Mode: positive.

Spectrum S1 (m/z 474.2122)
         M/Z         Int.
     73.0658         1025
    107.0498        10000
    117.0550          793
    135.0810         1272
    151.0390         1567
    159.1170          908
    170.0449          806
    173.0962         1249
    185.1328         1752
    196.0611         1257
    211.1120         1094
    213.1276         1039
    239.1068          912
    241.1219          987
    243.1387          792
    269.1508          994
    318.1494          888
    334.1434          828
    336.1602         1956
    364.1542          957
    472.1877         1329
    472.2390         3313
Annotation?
Likely formula C25H31NO8 ([M+H]+, ion C25H32NO8+). (p = 0.87). RT 446 s.
Fragment ions: 73.0658 = C4H9O+; 107.0498 = C7H7O+; 117.0550 = C5H9O3+; 135.0810 = C9H11O+; 151.0390 = C8H7O3+; 159.1170 = C12H15+; 170.0449 = C7H8NO4+; 173.0962 = C12H13O+; 185.1328 = C14H17+; 196.0611 = C9H10NO4+; 211.1120 = C15H15O+; 213.1276 = C15H17O+; 239.1068 = C16H15O2+; 243.1387 = C16H19O2+; 336.1602 = C21H22NO3+; 364.1542 = C22H22NO4+

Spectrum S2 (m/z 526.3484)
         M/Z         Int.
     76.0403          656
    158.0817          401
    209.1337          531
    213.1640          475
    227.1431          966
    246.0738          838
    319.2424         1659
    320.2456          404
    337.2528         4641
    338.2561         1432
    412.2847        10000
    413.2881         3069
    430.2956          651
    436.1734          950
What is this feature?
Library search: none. Tentative formulas, best first: C27H48N3O7+ 0.27. RT 446 s.

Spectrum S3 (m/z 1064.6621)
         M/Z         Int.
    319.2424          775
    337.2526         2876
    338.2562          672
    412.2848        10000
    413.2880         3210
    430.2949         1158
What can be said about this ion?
Ion formula probably C56H94N3O16+. Another ion of the same compound would help confirm this. (p = 0.70). RT 445 s.
Fragment ions: 319.2424 = C24H31+; 412.2848 = C26H38NO3+

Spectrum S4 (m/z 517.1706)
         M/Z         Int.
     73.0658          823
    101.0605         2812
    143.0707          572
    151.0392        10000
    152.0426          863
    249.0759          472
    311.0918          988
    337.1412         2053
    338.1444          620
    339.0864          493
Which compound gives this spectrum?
Ion formula probably C26H29O11+. (p = 0.77). RT 447 s.
Fragment ions: 73.0658 = C4H9O+; 101.0605 = C5H9O2+; 143.0707 = C7H11O3+; 151.0392 = C8H7O3+; 249.0759 = C13H13O5+; 311.0918 = C18H15O5+; 339.0864 = C19H15O6+

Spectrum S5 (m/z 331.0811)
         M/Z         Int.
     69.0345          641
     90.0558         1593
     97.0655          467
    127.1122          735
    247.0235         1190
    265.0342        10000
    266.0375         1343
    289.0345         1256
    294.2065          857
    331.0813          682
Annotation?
Ion formula probably C17H15O7+. (p = 0.79). RT 447 s.
Fragment ions: 69.0345 = C4H5O+; 97.0655 = C6H9O+; 265.0342 = C12H9O7+ loss of C5H6; 289.0345 = C14H9O7+ loss of C3H6; 331.0813 = C17H15O7+ (precursor)

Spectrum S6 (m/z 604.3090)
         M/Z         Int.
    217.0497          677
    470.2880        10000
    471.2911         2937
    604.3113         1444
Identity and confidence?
Likely formula C30H47NO10 ([M+Na]+, ion C30H47NNaO10+). (p = 0.74). RT 445 s.
Fragment ions: 217.0497 = C12H9O4+; 470.2880 = C26H41NNaO5+; 604.3113 = C30H47NNaO10+ (precursor)
Candidates for C30H47NO10 [M+Na]+, with the chance of each: 0.13 CC(CCC(=O)NCC(=O)O)C1CCC2C3C(O)CC4CC(OC(=O)C(O)CC(=O)O)CCC4(C)C3CC(O)C12C (in silico); 0.87 none of these

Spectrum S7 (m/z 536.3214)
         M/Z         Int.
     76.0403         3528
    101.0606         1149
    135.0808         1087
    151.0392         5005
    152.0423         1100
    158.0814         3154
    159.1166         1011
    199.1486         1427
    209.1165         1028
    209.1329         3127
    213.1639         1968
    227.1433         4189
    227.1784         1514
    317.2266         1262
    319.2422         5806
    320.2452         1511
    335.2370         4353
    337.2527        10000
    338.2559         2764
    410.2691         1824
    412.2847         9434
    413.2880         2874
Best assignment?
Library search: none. No confident formula. Fragments with one fitting formula: 135.0808 C9H11O+, 101.0606 C5H9O2+, 76.0403 C2H6NO2+. RT 445 s.

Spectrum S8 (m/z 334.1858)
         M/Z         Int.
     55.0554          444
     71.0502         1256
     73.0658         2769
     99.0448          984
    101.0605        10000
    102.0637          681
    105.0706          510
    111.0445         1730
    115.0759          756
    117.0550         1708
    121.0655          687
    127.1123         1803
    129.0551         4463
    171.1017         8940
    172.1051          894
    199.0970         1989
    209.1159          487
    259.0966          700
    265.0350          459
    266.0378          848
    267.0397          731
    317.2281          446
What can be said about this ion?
Ion formula probably C15H28NO7+. This spectrum alone may not be enough to confirm it. (p = 0.58). RT 447 s.
Fragment ions: 55.0554 = C4H7+; 71.0502 = C4H7O+; 73.0658 = C4H9O+; 99.0448 = C5H7O2+; 101.0605 = C5H9O2+; 105.0706 = C8H9+; 111.0445 = C6H7O2+; 115.0759 = C6H11O2+; 117.0550 = C5H9O3+; 121.0655 = C8H9O+; 127.1123 = C8H15O+; 129.0551 = C6H9O3+; 171.1017 = C9H15O3+; 199.0970 = C10H15O4+

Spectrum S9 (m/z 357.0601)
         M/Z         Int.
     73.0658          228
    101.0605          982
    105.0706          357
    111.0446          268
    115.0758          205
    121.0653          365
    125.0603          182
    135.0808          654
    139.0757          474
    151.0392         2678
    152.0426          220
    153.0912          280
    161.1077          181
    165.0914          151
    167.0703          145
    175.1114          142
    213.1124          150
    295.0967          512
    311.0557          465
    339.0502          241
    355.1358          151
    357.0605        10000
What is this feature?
Ion formula probably C18H13O8+. RT 445 s.

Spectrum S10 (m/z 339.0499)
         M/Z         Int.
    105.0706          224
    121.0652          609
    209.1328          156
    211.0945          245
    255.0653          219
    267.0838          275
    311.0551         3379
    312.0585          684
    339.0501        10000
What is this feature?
Ion formula probably C18H11O7+. Another ion of the same compound would help confirm this. (p = 0.75). RT 447 s.
Fragment ions: 255.0653 = C15H11O4+ loss of C3O3; 311.0551 = C17H11O6+ loss of CO; 339.0501 = C18H11O7+ (precursor)

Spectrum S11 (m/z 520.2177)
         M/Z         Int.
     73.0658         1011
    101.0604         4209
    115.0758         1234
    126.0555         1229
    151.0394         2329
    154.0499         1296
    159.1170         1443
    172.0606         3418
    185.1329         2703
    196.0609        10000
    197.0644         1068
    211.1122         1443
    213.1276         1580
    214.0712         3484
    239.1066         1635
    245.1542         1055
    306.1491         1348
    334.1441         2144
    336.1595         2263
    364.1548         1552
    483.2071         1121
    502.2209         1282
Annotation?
Likely formula C26H33NO10 ([M+H]+, ion C26H34NO10+). (p = 0.76). RT 446 s.
Fragment ions: 73.0658 = C4H9O+; 101.0604 = C5H9O2+; 115.0758 = C6H11O2+; 126.0555 = C6H8NO2+; 151.0394 = C8H7O3+; 154.0499 = C7H8NO3+; 159.1170 = C12H15+; 172.0606 = C7H10NO4+; 185.1329 = C14H17+; 196.0609 = C9H10NO4+; 211.1122 = C15H15O+; 213.1276 = C15H17O+; 214.0712 = C9H12NO5+; 239.1066 = C16H15O2+; 245.1542 = C16H21O2+; 306.1491 = C20H20NO2+; 336.1595 = C21H22NO3+

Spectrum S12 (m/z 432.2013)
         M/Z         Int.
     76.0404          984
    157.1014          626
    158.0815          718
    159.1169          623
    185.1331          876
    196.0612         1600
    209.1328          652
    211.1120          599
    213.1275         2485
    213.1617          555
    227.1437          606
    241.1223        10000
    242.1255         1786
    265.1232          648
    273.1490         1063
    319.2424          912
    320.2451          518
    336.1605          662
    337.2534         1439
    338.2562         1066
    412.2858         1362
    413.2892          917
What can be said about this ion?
Reads as calcium adduct ion (CaC17H34N3O7+). (p = 0.57). RT 446 s.

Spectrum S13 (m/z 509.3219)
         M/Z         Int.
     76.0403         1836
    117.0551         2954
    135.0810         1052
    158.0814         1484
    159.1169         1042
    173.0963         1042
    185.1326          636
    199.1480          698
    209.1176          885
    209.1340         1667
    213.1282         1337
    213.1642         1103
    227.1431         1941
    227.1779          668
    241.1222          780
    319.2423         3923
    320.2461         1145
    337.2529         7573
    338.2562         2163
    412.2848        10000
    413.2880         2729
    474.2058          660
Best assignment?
Ion formula probably C27H45N2O7+. (p = 0.51). RT 446 s.
Fragment ions: 76.0403 = C2H6NO2+; 117.0551 = C5H9O3+; 135.0810 = C9H11O+; 158.0814 = C7H12NO3+; 159.1169 = C12H15+; 173.0963 = C12H13O+; 185.1326 = C14H17+; 199.1480 = C15H19+; 209.1176 = C12H17O3+; 209.1340 = C16H17+; 213.1282 = C15H17O+; 213.1642 = C16H21+; 227.1431 = C16H19O+; 241.1222 = C16H17O2+; 319.2423 = C24H31+; 337.2529 = C24H33O+; 412.2848 = C26H38NO3+ loss of CH7NO4

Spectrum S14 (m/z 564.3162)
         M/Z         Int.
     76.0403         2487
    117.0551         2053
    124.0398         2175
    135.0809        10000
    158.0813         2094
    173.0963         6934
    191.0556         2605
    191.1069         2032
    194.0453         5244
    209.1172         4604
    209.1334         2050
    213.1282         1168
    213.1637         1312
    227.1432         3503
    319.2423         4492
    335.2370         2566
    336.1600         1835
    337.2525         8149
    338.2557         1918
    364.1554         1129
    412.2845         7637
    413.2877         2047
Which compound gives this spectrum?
Likely formula C30H45NO9 ([M+H]+, ion C30H46NO9+). This scan alone may not settle the call. (p = 0.72). RT 444 s.
Fragment ions: 76.0403 = C2H6NO2+; 117.0551 = C5H9O3+; 124.0398 = C6H6NO2+; 135.0809 = C9H11O+; 158.0813 = C7H12NO3+; 173.0963 = C12H13O+; 191.0556 = C7H11O6+; 191.1069 = C12H15O2+; 194.0453 = C9H8NO4+; 209.1172 = C12H17O3+; 209.1334 = C16H17+; 213.1282 = C15H17O+; 213.1637 = C16H21+; 227.1432 = C16H19O+; 319.2423 = C24H31+; 335.2370 = C24H31O+; 337.2525 = C24H33O+; 412.2845 = C26H38NO3+

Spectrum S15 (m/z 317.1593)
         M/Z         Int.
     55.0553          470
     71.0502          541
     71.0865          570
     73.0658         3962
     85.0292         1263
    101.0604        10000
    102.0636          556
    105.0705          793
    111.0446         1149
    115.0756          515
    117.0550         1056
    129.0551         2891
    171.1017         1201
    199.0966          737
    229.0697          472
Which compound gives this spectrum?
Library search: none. No confident formula. Losses from the precursor: C6H10O4 to 171.1017. Fragments with one fitting formula: 129.0551 C6H9O3+, 117.0550 C5H9O3+, 115.0756 C6H11O2+, 111.0446 C6H7O2+, 105.0705 C8H9+, 101.0604 C5H9O2+, 85.0292 C4H5O2+. RT 446 s.

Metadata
Organism: Fusarium fujikuroi
MS platform: Q Exactive
Study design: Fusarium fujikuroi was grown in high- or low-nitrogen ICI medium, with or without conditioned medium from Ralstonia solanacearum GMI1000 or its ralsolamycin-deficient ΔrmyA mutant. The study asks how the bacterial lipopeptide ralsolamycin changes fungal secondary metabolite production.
Material: culture extract
Treatment: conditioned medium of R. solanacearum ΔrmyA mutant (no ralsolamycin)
Medium: low-nitrogen ICI medium (6 mM NH4NO3)
Project: Fusarium
